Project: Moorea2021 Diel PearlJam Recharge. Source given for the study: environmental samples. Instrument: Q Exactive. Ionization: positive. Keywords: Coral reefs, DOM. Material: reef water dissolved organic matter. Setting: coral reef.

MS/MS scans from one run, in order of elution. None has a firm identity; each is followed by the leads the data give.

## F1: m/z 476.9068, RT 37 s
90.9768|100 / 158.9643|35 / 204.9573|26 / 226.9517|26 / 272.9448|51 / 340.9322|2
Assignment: Likely inorganic or metal-containing ion. (p = 0.80)

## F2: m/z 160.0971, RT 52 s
82.0290|2 / 85.0285|3 / 86.0965|3 / 90.9478|5 / 96.0445|4 [C5H6NO+ (C2H8O2 lost)] / 100.0394|48 [C4H6NO2+ (C3H8O lost)] / 100.0758|2 / 103.0391|7 [C4H7O3+ (C3H7N lost)] / 113.9639|42 / 114.0550|4 [C5H8NO2+ (C2H6O lost)] / 114.0915|5 [C6H12NO+ (CH2O2 lost)] / 118.0500|100 [C4H8NO3+ (C3H6 lost)] / 131.9744|16 / 141.9586|4 / 142.0501|34 / 142.0863|3 / 160.0972|18 [precursor]
Assignment: C7H14NO3+; most likely C7H13NO3 as [M+H]+. No structure assigned. (p = 0.86)

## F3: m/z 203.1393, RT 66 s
81.0701|9 [C6H9+ (C3H10N2O3 lost)] / 83.0493|4 / 84.9596|2 / 95.0493|6 [C6H7O+ (C3H12N2O2 lost)] / 95.0856|17 [C7H11+ (C2H8N2O3 lost)] / 97.0649|13 [C6H9O+ (C3H10N2O2 lost)] / 99.0442|100 [C5H7O2+ (C4H12N2O lost)] / 99.0803|3 / 113.0969|2 / 123.0447|6 / 123.0805|11 [C8H11O+ (CH8N2O2 lost)] / 125.0597|2 / 133.9752|2 / 140.0710|27 [C7H10NO2+ (C2H9NO lost)] / 141.0556|3 / 141.0912|39 [C8H13O2+ (CH6N2O lost)] / 158.0812|3 / 171.0854|2
Assignment: Tentative composition C9H19N2O3+. (p = 0.84)

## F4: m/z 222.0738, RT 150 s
147.0678|2 / 161.0837|4 / 163.0368|100 [C7H8NaO3+ (C2H5NO lost)] / 176.1072|14 / 178.1229|2 / 204.1022|25 / 204.1387|2
Assignment: Tentative composition C9H13NNaO4+. (p = 0.67)

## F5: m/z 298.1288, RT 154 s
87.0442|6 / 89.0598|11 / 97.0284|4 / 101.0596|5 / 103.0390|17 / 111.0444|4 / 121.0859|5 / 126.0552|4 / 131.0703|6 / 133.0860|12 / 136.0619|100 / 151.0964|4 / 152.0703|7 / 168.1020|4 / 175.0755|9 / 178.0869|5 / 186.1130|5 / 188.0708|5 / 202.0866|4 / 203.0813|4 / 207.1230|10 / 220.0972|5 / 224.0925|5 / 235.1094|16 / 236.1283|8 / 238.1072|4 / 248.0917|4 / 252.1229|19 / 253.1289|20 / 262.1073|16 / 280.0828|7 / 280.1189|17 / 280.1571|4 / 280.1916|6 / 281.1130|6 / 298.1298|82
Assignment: Tentative composition C14H20NO6+.

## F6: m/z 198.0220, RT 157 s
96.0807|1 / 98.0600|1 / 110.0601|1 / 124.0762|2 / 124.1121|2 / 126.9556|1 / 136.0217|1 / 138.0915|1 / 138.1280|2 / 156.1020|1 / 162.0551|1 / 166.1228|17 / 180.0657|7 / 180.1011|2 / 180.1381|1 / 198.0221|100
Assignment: No annotation.

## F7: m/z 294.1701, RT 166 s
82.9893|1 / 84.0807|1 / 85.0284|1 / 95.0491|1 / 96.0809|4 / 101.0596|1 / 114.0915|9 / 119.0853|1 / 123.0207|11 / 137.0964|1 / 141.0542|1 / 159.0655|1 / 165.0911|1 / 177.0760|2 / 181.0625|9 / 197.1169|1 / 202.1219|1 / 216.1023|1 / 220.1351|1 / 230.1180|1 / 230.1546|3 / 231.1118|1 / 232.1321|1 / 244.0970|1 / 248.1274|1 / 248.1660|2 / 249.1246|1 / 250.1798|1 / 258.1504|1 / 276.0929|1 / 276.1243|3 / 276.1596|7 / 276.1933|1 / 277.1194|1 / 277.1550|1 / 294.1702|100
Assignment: The ion is C16H24NO4+.

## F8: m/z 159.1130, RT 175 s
88.9685|2 / 90.9478|2 / 95.0855|2 / 107.9506|2 / 114.0550|100 [C5H8NO2+ (C2H7N lost)] / 114.0914|8 [C6H12NO+ (CH3NO lost)] / 128.9508|11 / 135.9455|5 / 146.9613|4 / 153.9561|2 / 159.1131|38 [precursor]
Assignment: C7H15N2O2+; most likely C7H14N2O2 as [M+H]+. No structure assigned. (p = 0.85)

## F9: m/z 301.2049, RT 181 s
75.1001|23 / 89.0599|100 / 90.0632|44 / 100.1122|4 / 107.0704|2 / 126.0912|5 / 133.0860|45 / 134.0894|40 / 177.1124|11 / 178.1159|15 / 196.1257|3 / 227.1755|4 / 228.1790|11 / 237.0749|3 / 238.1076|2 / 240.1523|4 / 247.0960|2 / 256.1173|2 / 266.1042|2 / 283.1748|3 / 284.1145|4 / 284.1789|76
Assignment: Losses from the precursor: NH3 to 284.1789. Small ions: 89.0599 C4H9O2+.

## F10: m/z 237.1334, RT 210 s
83.0492|4 / 87.0442|53 [C4H7O2+ (C6H14O4 lost)] / 89.0600|13 [C4H9O2+ (C6H12O4 lost)] / 95.0492|3 / 96.0443|4 / 98.0599|3 / 99.0442|100 [C5H7O2+ (C5H14O4 lost)] / 117.0545|8 [C5H9O3+ (C5H12O3 lost)] / 119.0853|3 / 131.0702|7 [C6H11O3+ (C4H10O3 lost)] / 131.0856|3 / 133.0862|4 / 135.0804|3 / 139.0349|5 / 140.0703|4 / 145.0654|3 / 145.1014|4 / 149.0235|7 / 149.0963|4 / 152.0708|18 / 159.0809|5 / 159.1166|3 / 163.0758|4 / 173.0970|4 / 177.0908|5 / 191.0695|3 / 191.1060|6 / 191.1548|4 / 192.1020|7 / 205.1067|7 [C9H17O5+ (CH4O lost)] / 208.1338|5 / 219.0647|3 / 219.1172|4 / 219.1504|16 / 220.0970|18 / 220.1336|5
Assignment: C10H21O6+; most likely C10H20O6 as [M+H]+. No structure assigned. A better scan would help confirm this. (p = 0.93).
Chance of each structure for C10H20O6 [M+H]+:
2-[2-[2-(2-hydroxyethoxy)ethoxy]ethoxy]ethyl acetate, CC(=O)OCCOCCOCCOCCO (in silico) 0.16
not listed 0.84

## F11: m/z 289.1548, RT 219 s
229.1340|8 [C14H17N2O+ (C2H4O2 lost)] / 242.1051|2 / 257.1287|100 [C15H17N2O2+ (CH4O lost)] / 271.1110|3 / 289.1556|37 [precursor]
Assignment: Tentatively COC(=O)c1ccc(C)cc1C1=NC(C)(C(C)C)C(=O)N1 (C16H20N2O3, [M+H]+). (p = 0.62).
Chance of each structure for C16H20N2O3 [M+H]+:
COC(=O)c1ccc(C)cc1C1=NC(C)(C(C)C)C(=O)N1 0.62
Imazamethabenz methyl (meta), COC(=O)c1cc(C)ccc1C1=NC(C)(C(C)C)C(=O)N1 0.16
Rollipyrrole, C=CC1=C(C)C(=O)NC1(C=C1NC(=O)C(CC)=C1C)OC 0.06
CCC1=C(C)C(=O)NC1=Cc1[nH]c(C)c(C(=O)OC)c1C 0.04
not listed 0.12

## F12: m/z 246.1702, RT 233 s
93.0703|24 [C7H9+ (C5H15NO4 lost)] / 95.0494|37 [C6H7O+ (C6H17NO3 lost)] / 95.0857|30 [C7H11+ (C5H13NO4 lost)] / 99.0441|63 [C5H7O2+ (C7H17NO2 lost)] / 100.0758|35 [C5H10NO+ (C7H14O3 lost)] / 106.0864|44 [C4H12NO2+ (C8H12O2 lost)] / 107.0495|57 [C7H7O+ (C5H17NO3 lost)] / 107.0854|31 [C8H11+ (C4H13NO4 lost)] / 109.0650|62 [C7H9O+ (C5H15NO3 lost)] / 112.0759|26 [C6H10NO+ (C6H14O3 lost)] / 113.0598|23 [C6H9O2+ (C6H15NO2 lost)] / 117.0547|66 [C5H9O3+ (C7H15NO lost)] / 121.1015|27 [C9H13+ (C3H11NO4 lost)] / 123.0808|40 [C8H11O+ (C4H13NO3 lost)] / 127.0758|24 [C7H11O2+ (C5H13NO2 lost)] / 133.0646|30 [C9H9O+ (C3H15NO3 lost)] / 135.0807|32 [C9H11O+ (C3H13NO3 lost)] / 137.0600|36 / 147.0806|26 [C10H11O+ (C2H13NO3 lost)] / 151.0754|85 [C9H11O2+ (C3H13NO2 lost)] / 153.0915|67 [C9H13O2+ (C3H11NO2 lost)] / 155.0707|24 / 165.0553|25 / 165.0912|77 [C10H13O2+ (C2H11NO2 lost)] / 169.0866|37 [C9H13O3+ (C3H11NO lost)] / 169.1228|25 [C10H17O2+ (C2H7NO2 lost)] / 183.1023|67 [C10H15O3+ (C2H9NO lost)] / 184.1333|40 [C10H18NO2+ (C2H6O2 lost)] / 193.0862|62 / 193.1223|87 [C12H17O2+ (2 H2O + NH3 lost)] / 196.0970|35 / 197.0811|38 / 211.0968|93 / 211.1328|80 [C12H19O3+ (H2O + NH3 lost)] / 228.1028|24 / 229.1072|100
Assignment: Tentative composition C12H24NO4+. (p = 0.79)

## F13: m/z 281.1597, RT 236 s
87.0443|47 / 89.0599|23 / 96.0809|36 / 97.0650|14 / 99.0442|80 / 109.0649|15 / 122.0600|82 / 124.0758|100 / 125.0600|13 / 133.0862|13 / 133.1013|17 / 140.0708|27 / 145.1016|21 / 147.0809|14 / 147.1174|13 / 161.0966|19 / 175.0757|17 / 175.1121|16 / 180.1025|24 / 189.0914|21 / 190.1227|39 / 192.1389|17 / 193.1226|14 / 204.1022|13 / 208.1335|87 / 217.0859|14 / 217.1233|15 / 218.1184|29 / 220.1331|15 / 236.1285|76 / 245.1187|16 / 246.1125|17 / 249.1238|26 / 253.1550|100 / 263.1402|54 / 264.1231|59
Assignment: Small ions: 140.0708 C7H10NO2+, 133.0862 C6H13O3+, 124.0758 C7H10NO+, 122.0600 C7H8NO+, 96.0809 C6H10N+, 89.0599 C4H9O2+, 87.0443 C4H7O2+.

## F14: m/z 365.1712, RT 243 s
107.0853|2 [C8H11+] / 119.0862|2 [C9H11+] / 147.0810|2 [C10H11O+] / 163.0760|2 [C10H11O2+] / 171.1178|2 [C13H15+ (C5H10N2O6 lost)] / 173.0962|2 [C12H13O+ (C6H12N2O5 lost)] / 199.1119|2 [C14H15O+ (C4H10N2O5 lost)] / 213.1282|2 [C15H17O+ (C3H8N2O5 lost)] / 227.1055|2 / 228.0894|2 / 241.1002|2 / 241.1234|2 [C16H17O2+ (C2H8N2O4 lost)] / 245.1165|2 / 260.1162|3 [C14H16N2O3+•] / 261.1235|2 [C14H17N2O3+ (C4H8O3 lost)] / 273.1219|3 [C12H19NO6+•] / 283.1340|2 / 287.1384|3 [C16H19N2O3+ (C2H6O3 lost)] / 291.1324|2 / 301.1129|3 / 301.1467|2 / 302.1388|2 [C17H20NO4+ (CH5NO2 lost)] / 305.1095|2 / 305.1497|3 [C16H21N2O4+ (C2H4O2 lost)] / 315.1350|9 [C17H19N2O4+ (CH6O2 lost)] / 319.1238|3 / 329.1036|2 / 329.1418|4 / 333.1082|2 / 333.1448|18 [C17H21N2O5+ (CH4O lost)] / 347.1197|7 / 347.1602|24 [C18H23N2O5+ (H2O lost)] / 347.2026|2 / 348.1078|2 / 348.1500|4 / 365.1710|100 [precursor]
Assignment: C18H25N2O6+; most likely C18H24N2O6 as [M+H]+. No structure assigned. (p = 0.83)

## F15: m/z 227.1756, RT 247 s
79.0545|4 / 81.0701|3 / 83.0857|4 [C6H11+ (C6H12N2O2 lost)] / 91.0544|3 / 93.0701|4 [C7H9+ (C5H14N2O2 lost)] / 95.0855|3 / 100.1122|100 [C6H14N+ (C6H9NO2 lost)] / 105.0700|6 [C8H9+ (C4H14N2O2 lost)] / 107.0857|5 [C8H11+ (C4H12N2O2 lost)] / 109.0649|4 [C7H9O+ (C5H14N2O lost)] / 119.0857|4 / 121.0647|3 / 121.1011|4 [C9H13+ (C3H10N2O2 lost)] / 123.0804|4 / 131.0857|2 / 133.1012|3 / 135.1169|2 / 137.0963|2 / 147.1168|5 [C11H15+ (CH8N2O2 lost)] / 149.0966|4 / 149.1329|4 / 151.0755|4 / 163.1120|3 / 163.1479|3 / 167.0703|3 / 169.0859|2 / 173.1326|14 / 181.0861|2 / 191.1072|2 / 191.1432|14 / 209.1188|4 / 209.1665|30 / 227.1770|49 [precursor]
Assignment: Tentative composition C12H23N2O2+. (p = 0.88)
